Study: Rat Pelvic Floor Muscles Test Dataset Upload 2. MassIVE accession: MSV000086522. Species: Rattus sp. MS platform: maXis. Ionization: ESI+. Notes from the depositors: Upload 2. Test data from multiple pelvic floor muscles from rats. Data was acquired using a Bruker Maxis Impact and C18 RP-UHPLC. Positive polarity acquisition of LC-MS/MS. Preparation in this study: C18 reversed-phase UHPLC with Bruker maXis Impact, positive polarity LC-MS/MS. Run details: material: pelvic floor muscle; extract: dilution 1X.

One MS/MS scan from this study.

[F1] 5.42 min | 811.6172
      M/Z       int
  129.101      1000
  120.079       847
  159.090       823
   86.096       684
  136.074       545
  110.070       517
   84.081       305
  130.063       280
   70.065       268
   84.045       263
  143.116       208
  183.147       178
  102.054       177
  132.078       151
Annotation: Low-mass fragments fit 102.054 C4H8NO2+, 86.096 C5H12N+, 84.081 C5H10N+, 84.045 C4H6NO+, 70.065 C4H8N+. Often a marker: 86.096 (leucine or isoleucine immonium), 84.081 (lysine or pipecolate immonium), 84.045 (glutamate or glutamine fragment); isomers are possible. No confident formula. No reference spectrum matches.
